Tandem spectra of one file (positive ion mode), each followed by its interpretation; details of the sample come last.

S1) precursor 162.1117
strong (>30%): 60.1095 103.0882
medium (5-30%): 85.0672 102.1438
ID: Tentative composition C7H16NO3+. This scan alone may not settle the call. Much of the strong signal is not assigned to this ion. Retention 1.9 min.

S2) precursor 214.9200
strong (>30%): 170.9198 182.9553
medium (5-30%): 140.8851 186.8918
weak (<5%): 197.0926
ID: Likely inorganic or metal-containing ion. This scan alone may not settle the call. (p = 0.78). Retention 1.6 min.

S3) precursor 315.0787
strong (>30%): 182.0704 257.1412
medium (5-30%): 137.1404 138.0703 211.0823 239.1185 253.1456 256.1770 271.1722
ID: Tentative composition C10H16N2NaO8+. This scan alone may not settle the call. Much of the strong signal is not assigned to this ion. Retention 2.1 min.

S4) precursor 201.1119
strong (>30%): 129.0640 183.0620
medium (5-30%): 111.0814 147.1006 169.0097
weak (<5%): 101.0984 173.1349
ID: Tentative composition C10H17O4+. This scan alone may not settle the call. Much of the strong signal is not assigned to this ion. Retention 0.9 min.

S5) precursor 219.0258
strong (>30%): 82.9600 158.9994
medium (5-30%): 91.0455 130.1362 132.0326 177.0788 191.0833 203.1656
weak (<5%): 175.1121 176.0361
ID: Likely inorganic or metal-containing ion. This scan alone may not settle the call. (p = 0.76). Retention 1.9 min.

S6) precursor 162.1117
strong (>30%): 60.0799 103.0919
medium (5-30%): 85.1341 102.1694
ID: Tentative composition C7H16NO3+. This scan alone may not settle the call. Much of the strong signal is not assigned to this ion. Retention 1.9 min.

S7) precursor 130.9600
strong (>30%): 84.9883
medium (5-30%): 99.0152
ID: Likely inorganic or metal-containing ion. This scan alone may not settle the call. (p = 0.78). Retention 1.5 min.

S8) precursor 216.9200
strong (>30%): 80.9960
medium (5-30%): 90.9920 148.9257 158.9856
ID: Likely inorganic or metal-containing ion. This scan alone may not settle the call. (p = 0.78). Retention 1.7 min.

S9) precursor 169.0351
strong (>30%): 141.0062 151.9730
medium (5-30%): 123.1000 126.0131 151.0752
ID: The ion is C5H5N4O3+. This scan alone may not settle the call. Much of the strong signal is not assigned to this ion. Retention 3.9 min.

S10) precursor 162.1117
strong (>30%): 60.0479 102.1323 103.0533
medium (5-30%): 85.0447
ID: Tentative composition C7H16NO3+. This scan alone may not settle the call. Much of the strong signal is not assigned to this ion. Retention 2.1 min.

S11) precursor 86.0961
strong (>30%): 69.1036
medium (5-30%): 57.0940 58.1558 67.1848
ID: The ion is C5H12N+. This scan alone may not settle the call. Much of the strong signal is not assigned to this ion. Retention 5.0 min.

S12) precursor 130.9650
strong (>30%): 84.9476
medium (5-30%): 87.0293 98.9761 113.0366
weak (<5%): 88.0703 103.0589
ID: Likely inorganic or metal-containing ion. This scan alone may not settle the call. (p = 0.73). Retention 1.4 min.

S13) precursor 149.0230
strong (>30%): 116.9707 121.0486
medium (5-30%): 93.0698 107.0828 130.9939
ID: Tentative composition C8H5O3+. This scan alone may not settle the call. Much of the strong signal is not assigned to this ion. Retention 1.4 min.

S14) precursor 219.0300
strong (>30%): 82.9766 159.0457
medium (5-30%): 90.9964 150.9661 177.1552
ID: Likely inorganic or metal-containing ion. This scan alone may not settle the call. (p = 0.78). Retention 1.8 min.

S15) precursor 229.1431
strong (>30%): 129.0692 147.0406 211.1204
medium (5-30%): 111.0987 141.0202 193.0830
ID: Tentative composition C12H21O4+. This scan alone may not settle the call. Much of the strong signal is not assigned to this ion. Retention 1.3 min.

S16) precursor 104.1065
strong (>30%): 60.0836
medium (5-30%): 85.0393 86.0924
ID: The ion is C5H14NO+. This scan alone may not settle the call. Much of the strong signal is not assigned to this ion. Retention 1.9 min.

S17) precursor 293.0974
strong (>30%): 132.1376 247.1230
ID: Tentative composition C10H17N2O8+. Another ion of the same compound would help confirm this. Much of the strong signal is not assigned to this ion. Retention 5.1 min.

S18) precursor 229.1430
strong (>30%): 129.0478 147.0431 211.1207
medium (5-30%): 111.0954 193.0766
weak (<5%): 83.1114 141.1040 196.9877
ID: Tentative composition C12H21O4+. This scan alone may not settle the call. Much of the strong signal is not assigned to this ion. Retention 0.3 min.

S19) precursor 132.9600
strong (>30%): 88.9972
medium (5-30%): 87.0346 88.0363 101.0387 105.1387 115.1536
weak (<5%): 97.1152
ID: Likely inorganic or metal-containing ion. This scan alone may not settle the call. (p = 0.78). Retention 1.1 min.

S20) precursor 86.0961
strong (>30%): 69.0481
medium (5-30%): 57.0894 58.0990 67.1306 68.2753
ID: The ion is C5H12N+. This scan alone may not settle the call. Much of the strong signal is not assigned to this ion. Retention 5.2 min.

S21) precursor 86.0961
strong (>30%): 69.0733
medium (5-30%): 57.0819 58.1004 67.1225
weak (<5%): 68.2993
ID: The ion is C5H12N+. This scan alone may not settle the call. Retention 5.2 min.

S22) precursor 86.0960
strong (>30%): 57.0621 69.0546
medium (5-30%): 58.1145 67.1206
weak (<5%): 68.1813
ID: The ion is C5H12N+. This scan alone may not settle the call. Much of the strong signal is not assigned to this ion. Retention 5.1 min.

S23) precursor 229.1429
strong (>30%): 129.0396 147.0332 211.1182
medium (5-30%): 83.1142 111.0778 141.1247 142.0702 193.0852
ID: Tentative composition C12H21O4+. This scan alone may not settle the call. Much of the strong signal is not assigned to this ion. Retention 5.1 min.

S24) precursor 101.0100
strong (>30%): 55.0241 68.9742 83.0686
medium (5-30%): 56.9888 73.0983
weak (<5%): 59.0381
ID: Likely inorganic or metal-containing ion. This scan alone may not settle the call. (p = 0.78). Retention 1.4 min.

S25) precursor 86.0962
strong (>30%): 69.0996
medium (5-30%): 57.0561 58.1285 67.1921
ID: The ion is C5H12N+. This scan alone may not settle the call. Much of the strong signal is not assigned to this ion. Retention 5.1 min.

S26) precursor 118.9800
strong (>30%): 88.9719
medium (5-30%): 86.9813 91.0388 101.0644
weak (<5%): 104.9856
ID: Likely inorganic or metal-containing ion. (p = 0.80). Retention 0.2 min.

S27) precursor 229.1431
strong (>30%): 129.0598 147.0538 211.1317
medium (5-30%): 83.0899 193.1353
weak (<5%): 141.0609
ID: C12H21O4+; most likely C12H20O4 as [M+H]+. No structure assigned. This scan alone may not settle the call. (p = 0.70). Retention 0.9 min.
Fragment ions: 211.1317 C12H19O3+ (H2O lost)

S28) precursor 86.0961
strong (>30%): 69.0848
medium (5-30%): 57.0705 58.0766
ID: The ion is C5H12N+. This scan alone may not settle the call. Much of the strong signal is not assigned to this ion. Retention 5.1 min.

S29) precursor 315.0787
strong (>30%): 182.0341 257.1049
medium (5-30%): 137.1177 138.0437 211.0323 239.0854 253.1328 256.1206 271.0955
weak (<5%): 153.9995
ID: Tentative composition C10H16N2NaO8+. This scan alone may not settle the call. Much of the strong signal is not assigned to this ion. Retention 2.5 min.

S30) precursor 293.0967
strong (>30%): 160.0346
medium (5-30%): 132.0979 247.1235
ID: The ion is C10H17N2O8+. This scan alone may not settle the call. Much of the strong signal is not assigned to this ion. Retention 2.0 min.

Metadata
Sample origin: Homo sapiens
Instrument: LTQ Orbitrap Velos (Thermo Scientific)
Study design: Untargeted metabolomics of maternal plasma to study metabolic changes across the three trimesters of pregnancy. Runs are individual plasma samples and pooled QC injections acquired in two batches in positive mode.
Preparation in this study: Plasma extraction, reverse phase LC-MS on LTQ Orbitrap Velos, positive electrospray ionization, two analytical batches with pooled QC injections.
Run details: material: maternal plasma
Study: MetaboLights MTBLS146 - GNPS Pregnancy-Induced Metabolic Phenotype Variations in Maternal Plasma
Keywords: Homo sapiens
